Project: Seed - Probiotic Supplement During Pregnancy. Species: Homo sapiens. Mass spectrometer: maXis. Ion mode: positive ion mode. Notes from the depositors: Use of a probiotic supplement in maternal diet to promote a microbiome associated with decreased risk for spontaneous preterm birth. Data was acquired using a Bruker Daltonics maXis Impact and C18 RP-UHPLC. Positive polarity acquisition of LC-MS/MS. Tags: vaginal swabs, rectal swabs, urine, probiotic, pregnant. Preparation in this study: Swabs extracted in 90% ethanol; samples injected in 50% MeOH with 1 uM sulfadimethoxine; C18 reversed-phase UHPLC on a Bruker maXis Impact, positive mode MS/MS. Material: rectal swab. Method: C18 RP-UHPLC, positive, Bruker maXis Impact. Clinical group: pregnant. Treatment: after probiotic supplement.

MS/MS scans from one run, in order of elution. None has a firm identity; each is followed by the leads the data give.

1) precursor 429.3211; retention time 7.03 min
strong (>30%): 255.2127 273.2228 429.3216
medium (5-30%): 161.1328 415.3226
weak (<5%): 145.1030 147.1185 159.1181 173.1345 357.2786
Tentative composition C24H45O6+. This scan alone may not settle the call.

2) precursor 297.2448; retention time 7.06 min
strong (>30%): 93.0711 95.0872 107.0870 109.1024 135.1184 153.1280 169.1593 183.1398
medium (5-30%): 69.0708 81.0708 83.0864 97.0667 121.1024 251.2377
Not annotated.

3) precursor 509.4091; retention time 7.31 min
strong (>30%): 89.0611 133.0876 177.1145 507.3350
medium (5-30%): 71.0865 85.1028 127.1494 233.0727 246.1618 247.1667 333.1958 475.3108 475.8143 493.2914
No confident match or formula.

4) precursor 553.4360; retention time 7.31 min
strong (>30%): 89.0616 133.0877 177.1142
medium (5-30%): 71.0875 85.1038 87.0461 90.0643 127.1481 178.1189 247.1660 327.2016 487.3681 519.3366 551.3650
Small ions: 127.1481 C9H19+.

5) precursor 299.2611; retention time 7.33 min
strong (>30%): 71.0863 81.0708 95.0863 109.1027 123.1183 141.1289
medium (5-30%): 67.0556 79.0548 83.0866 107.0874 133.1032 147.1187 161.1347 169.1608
Small ions: 79.0548 C6H7+.

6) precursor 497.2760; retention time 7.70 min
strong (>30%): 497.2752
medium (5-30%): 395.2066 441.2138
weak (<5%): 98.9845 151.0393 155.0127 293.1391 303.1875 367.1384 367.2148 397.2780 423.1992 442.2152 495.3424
Composition C28H43NaO4P+; not identified further. This ion alone may not settle the call.

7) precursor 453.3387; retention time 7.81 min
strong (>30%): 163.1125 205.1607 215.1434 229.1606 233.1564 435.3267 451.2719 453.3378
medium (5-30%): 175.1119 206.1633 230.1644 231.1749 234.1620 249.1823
Candidate ion formulas, none certain: C27H49O3S+ (51% of fragment height).

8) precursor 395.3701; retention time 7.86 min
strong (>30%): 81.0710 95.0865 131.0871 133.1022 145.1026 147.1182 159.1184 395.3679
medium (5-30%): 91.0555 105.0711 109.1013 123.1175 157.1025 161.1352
Small ions: 109.1013 C8H13+.
